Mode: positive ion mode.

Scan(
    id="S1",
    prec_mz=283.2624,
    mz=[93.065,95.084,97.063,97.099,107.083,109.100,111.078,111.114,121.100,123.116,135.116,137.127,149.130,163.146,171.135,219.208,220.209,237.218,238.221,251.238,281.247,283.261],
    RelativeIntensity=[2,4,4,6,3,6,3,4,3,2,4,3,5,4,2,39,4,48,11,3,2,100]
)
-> Composition C18H35O2+; not identified further. A better scan would help confirm this. Elutes at 8.4 min.

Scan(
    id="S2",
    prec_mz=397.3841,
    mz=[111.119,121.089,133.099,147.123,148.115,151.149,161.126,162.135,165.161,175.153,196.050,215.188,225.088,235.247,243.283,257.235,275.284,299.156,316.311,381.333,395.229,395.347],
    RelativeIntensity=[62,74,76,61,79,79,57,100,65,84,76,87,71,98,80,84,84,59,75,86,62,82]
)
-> Fragments with one fitting formula: 151.149 C11H19+, 147.123 C5H15N4O+. No formula scored well. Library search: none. Elutes at 8.4 min.

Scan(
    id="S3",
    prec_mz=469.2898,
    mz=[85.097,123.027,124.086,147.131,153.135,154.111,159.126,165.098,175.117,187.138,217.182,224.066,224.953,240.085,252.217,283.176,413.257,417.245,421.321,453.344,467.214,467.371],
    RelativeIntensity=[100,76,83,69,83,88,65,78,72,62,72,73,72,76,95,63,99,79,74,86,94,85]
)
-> Best ion formula, uncertain: C27H42NaO5+. This ion alone may not settle the call. Elutes at 8.5 min.

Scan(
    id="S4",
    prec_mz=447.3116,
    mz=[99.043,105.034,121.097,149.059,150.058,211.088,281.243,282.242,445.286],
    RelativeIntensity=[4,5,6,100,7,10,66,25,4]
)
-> Ion C27H43O5+, likely [M+H]+ of C27H42O5; structure open. A better scan would help confirm this. Elutes at 8.4 min.
Ranked candidates for C27H42O5 [M+H]+: CCCCCCC=CCCCCCCCC(=O)OCCOCCOC(=O)c1ccccc1 (in silico): 17%; none of these: 83%

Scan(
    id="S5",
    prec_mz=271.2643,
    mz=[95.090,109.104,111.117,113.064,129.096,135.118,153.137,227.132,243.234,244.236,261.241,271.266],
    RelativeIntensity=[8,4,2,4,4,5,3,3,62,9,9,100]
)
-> Mass differences fit C2H4 to 243.234. No formula scored well. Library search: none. Elutes at 8.5 min.

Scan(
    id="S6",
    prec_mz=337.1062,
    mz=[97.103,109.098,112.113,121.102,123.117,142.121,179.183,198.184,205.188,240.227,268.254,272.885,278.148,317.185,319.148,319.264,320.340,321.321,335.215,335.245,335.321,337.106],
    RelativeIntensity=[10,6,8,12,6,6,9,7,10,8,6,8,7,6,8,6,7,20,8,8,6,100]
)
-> Best ion formula, uncertain: C18H18NaO5+. A better scan would help confirm this. Elutes at 8.5 min.

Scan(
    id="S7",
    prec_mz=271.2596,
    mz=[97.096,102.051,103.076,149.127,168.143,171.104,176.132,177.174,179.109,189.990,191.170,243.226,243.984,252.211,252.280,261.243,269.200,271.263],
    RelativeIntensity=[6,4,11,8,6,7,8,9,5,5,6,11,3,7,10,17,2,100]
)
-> No formula scored well. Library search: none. Elutes at 8.5 min.

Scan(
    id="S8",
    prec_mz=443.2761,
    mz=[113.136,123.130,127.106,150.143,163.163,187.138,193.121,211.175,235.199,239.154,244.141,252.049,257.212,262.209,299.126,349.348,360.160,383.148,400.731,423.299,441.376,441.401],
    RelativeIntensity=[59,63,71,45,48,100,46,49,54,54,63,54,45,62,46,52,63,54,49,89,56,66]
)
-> Best ion formula, uncertain: C25H40NaO5+. This ion alone may not settle the call. Elutes at 8.3 min.

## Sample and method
Source: Homo sapiens
Mass spectrometer: maXis
Study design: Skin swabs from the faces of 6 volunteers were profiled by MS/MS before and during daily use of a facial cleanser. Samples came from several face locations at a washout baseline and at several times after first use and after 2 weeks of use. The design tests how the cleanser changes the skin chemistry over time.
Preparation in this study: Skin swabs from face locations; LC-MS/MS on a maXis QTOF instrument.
Sample: treatment: no cleanser (washout, water only); material: facial skin swab; time: end of washout, week 4
Project: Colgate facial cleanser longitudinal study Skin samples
